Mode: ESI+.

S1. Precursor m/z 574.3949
{67.055=44(C5H7+) 81.070=16(C6H9+) 95.086=11(C7H11+) 109.101=71(C8H13+) 119.086=100(C9H11+) 133.065=16(C9H9O+) 155.107=15(C9H15O2+) 173.118=17(C9H17O3+) 229.144=26(C12H21O4+) 383.242=19(C21H35O6+ loss of C9H21NO3)}
Annotation?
C30H56NO9+; most likely C30H52O9 as [M+NH4]+. No structure assigned. Observed at 388 s.

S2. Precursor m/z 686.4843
{67.055=33(C5H7+) 81.070=26(C6H9+) 83.086=14(C6H11+) 95.086=24(C7H11+) 97.101=25(C7H13+) 109.101=50(C8H13+) 125.096=37(C8H13O+) 189.112=29(C9H17O4+) 227.128=100(C12H19O4+) 399.239=25(C21H35O7+)}
Annotation?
Tentative composition C37H68NO10+. Observed at 393 s.

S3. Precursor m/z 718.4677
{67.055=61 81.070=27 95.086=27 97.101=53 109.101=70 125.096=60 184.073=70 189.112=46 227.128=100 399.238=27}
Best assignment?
Formula candidates: C44H64NO7+, score 0.53; C37H69NO10P+, score 0.11. Top candidate: [M+H]+ of C44H63NO7. If C44H64NO7+: fragments: 399.238 C21H35O7+, 227.128 C12H19O4+, 189.112 C9H17O4+, 125.096 C8H13O+, 109.101 C8H13+, 97.101 C7H13+, 95.086 C7H11+, 81.070 C6H9+, 67.055 C5H7+. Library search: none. Observed at 403 s.

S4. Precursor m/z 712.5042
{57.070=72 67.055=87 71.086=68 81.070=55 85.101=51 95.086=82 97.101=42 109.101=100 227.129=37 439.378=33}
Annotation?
Small ions: 109.101 C8H13+, 97.101 C7H13+, 95.086 C7H11+, 85.101 C6H13+, 81.070 C6H9+, 71.086 C5H11+, 67.055 C5H7+. No formula scored well. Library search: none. Observed at 406 s.

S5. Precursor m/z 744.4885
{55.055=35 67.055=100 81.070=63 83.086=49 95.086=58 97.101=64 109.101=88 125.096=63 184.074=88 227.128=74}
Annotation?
Small ions: 125.096 C8H13O+, 109.101 C8H13+, 97.101 C7H13+, 95.086 C7H11+, 83.086 C6H11+, 81.070 C6H9+, 67.055 C5H7+, 55.055 C4H7+. No formula scored well. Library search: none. Observed at 407 s.

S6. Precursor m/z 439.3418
{57.070=35(C4H9+) 67.055=68(C5H7+) 71.086=30(C5H11+) 81.070=24(C6H9+) 85.101=19(C6H13+) 89.060=23 95.086=39(C7H11+) 109.101=100(C8H13+) 173.117=19(C9H17O3+) 439.342=34(C26H47O5+ (precursor))}
What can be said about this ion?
Tentative composition C26H47O5+. Observed at 409 s.

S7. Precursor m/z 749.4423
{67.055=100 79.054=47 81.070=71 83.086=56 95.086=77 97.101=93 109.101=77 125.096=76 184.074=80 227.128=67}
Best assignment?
Small ions: 125.096 C8H13O+, 109.101 C8H13+, 97.101 C7H13+, 95.086 C7H11+, 83.086 C6H11+, 81.070 C6H9+, 79.054 C6H7+, 67.055 C5H7+. No formula scored well. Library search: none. Observed at 409 s.

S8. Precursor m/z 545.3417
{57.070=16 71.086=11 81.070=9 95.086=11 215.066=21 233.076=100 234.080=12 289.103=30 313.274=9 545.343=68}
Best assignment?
Small ions: 95.086 C7H11+, 81.070 C6H9+, 71.086 C5H11+. No formula scored well. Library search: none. Observed at 410 s.

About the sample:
Organism: Homo sapiens
Acquired on: Q Exactive
Material: human milk
Keywords: Human milk, Breastmilk
Repository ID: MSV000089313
